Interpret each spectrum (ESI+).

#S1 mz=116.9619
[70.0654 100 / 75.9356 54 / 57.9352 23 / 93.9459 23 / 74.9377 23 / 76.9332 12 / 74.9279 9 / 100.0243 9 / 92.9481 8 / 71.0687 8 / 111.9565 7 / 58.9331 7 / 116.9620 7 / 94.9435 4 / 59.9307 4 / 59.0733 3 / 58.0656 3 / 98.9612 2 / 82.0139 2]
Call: Likely inorganic or metal-containing ion. This scan alone may not settle the call. Estimated probability 0.78. Elutes at 0.2 min.

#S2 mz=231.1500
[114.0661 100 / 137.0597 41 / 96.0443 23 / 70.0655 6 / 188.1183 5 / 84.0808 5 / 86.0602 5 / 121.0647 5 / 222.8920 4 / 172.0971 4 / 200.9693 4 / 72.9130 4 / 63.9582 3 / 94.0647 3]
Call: Small ions: 96.0443 C5H6NO+, 70.0655 C4H8N+. Elutes at 0.6 min.

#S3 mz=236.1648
[236.1642 100 C14H22NO2+ (precursor) / 136.1124 54 C9H14N+ loss of C5H8O2 / 101.0597 12 C5H9O2+ loss of C9H13N / 184.0736 7]
Call: Best ion formula, uncertain: C14H22NO2+. Estimated probability 0.90. Elutes at 2.5 min.

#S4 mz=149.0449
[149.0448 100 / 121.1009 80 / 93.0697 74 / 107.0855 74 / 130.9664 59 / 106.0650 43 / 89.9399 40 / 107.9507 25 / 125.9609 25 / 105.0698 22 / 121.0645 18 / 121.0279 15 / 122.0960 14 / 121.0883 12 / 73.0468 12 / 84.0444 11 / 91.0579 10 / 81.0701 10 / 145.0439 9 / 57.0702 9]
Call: Best ion formula, uncertain: C6H5N4O+. Another ion of the same compound would help confirm this. Elutes at 2.9 min.

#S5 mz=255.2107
[255.2099 100 C19H27+ (precursor) / 145.1006 14 C11H13+ loss of C8H14 / 173.1331 10 C13H17+ loss of C6H10 / 232.9291 8 / 121.1014 8 C9H13+ loss of C10H14 / 134.0966 8 / 147.1167 8 C11H15+ loss of C8H12 / 159.1170 7 C12H15+ loss of C7H12 / 84.9601 7 / 135.1179 7 / 245.7928 5 / 192.0573 5 / 102.9187 4 / 78.0755 4]
Call: Best ion formula, uncertain: C19H27+. Estimated probability 0.75. Elutes at 2.9 min.
Candidates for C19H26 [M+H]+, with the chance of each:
  C1CC1=C1C2(CCC(C3CC3)(C3CC3)CC2)C12CC2 0.08
  CC=CC(C)=CC(C)C1=C(C)CCC2=C1CCC=C2 0.04
  not listed 0.88

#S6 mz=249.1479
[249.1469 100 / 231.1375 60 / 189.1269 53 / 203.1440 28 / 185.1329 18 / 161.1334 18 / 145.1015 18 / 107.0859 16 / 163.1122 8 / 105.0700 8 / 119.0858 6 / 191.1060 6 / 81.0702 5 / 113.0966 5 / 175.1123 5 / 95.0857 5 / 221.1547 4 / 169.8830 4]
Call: Neutral losses: H2O to 231.1375, C2H4O2 to 189.1269, CH2O2 + H2O to 185.1329. Small ions: 163.1122 C11H15O+, 145.1015 C11H13+, 119.0858 C9H11+, 113.0966 C7H13O+, 107.0859 C8H11+, 105.0700 C8H9+, 95.0857 C7H11+, 81.0702 C6H9+. Elutes at 3.0 min.

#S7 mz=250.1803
[250.1792 100 C15H24NO2+ (precursor) / 150.1277 60 C10H16N+ loss of C5H8O2 / 101.0601 7 C5H9O2+ loss of C10H15N / 226.9537 7 / 94.0200 6 / 130.0246 6 / 120.0875 6 / 72.9507 5 / 59.9350 5 / 55.0547 5 C4H7+ loss of C11H17NO2]
Call: The ion is C15H24NO2+. This scan alone may not settle the call. Estimated probability 0.96. Elutes at 3.1 min.

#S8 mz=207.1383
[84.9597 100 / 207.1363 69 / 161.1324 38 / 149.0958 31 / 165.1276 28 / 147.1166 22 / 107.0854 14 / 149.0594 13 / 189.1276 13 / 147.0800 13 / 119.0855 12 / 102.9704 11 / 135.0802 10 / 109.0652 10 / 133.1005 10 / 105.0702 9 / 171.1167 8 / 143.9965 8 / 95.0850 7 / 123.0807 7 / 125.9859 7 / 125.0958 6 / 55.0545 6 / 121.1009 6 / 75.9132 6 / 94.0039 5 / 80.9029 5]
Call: Neutral losses: H2O to 189.1276, C2H2O to 165.1276, CH2O2 to 161.1324, C2H4O2 to 147.1166. Small ions: 165.1276 C11H17O+, 161.1324 C12H17+, 149.0958 C10H13O+, 147.1166 C11H15+, 135.0802 C9H11O+, 133.1005 C10H13+, 125.0958 C8H13O+, 123.0807 C8H11O+, 121.1009 C9H13+, 119.0855 C9H11+, 109.0652 C7H9O+, 107.0854 C8H11+, 105.0702 C8H9+, 95.0850 C7H11+, 55.0545 C4H7+. Elutes at 3.2 min.

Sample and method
Source: Rattus norvegicus
MS platform: Q Exactive
Study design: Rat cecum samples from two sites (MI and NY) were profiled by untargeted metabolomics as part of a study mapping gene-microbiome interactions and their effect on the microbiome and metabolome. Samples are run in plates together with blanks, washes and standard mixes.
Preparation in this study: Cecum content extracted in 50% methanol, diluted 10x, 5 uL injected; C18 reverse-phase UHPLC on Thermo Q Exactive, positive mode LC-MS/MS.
Material: cecum
Extract: 50% MeOH
Method: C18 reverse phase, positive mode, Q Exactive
Setting: site MI
Data set: CMI - SEED - Cecum Metabolomics
